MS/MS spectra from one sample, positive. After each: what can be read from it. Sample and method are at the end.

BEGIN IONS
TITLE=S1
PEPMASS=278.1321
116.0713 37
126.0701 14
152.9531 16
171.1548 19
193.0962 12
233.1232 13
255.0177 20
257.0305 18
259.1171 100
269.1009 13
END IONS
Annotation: Formula: undetermined. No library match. RT 119 s.

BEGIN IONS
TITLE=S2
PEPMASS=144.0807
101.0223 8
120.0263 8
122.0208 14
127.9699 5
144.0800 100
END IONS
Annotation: Ion formula probably C10H10N+. RT 136 s.

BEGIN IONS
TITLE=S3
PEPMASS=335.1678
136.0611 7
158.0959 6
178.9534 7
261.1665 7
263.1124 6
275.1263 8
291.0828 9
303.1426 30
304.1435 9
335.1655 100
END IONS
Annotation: Neutral losses: C2H2O3 to 261.1665. Formula: undetermined. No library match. RT 147 s.

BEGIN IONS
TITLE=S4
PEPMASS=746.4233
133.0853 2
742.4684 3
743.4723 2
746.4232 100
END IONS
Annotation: Ion formula probably C32H66NaO17+. What was isolated is the M+1 isotope of that ion. RT 197 s.

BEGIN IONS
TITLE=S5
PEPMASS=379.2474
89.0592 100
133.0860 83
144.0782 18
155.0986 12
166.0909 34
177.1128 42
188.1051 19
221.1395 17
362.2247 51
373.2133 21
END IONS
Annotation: Ion formula probably C22H35O5+. This scan alone may not settle the call. (p = 0.71). RT 198 s.

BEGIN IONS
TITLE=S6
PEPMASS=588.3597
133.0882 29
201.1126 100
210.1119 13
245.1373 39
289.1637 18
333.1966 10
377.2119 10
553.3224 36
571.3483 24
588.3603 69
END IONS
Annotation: Neutral losses: H2O + NH3 to 553.3224. Ion formula probably C26H54NO13+. This scan alone may not settle the call. (p = 0.71). RT 225 s.

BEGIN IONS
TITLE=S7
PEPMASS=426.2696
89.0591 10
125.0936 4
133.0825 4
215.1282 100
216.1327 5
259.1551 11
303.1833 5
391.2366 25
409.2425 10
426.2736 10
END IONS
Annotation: Likely formula C19H36O9 ([M+NH4]+, ion C19H40NO9+). This scan alone may not settle the call. (p = 0.75). RT 227 s.
Chance of each structure for C19H36O9 [M+NH4]+: O=C(O)CCCCCCCC(=O)OCCOCCOCCOCCOCCO (in silico), p=11%; none of these, p=89%

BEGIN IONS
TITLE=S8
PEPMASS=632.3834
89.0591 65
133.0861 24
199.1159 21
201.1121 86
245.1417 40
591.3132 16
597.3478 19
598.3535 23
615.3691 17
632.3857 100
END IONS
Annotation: Neutral losses: H2O + NH3 to 597.3478. Ion formula probably C28H58NO14+. This scan alone may not settle the call. (p = 0.85). RT 229 s.

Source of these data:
Sample origin: Homo sapiens
MS platform: maXis impact HD
Study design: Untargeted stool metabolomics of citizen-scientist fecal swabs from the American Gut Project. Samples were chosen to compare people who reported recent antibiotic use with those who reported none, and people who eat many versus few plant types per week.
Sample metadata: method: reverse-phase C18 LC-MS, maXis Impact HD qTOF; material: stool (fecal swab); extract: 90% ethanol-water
Study: American Gut Phase 1 - Metabolomics
Keywords: human, stool, fecal, metabolome
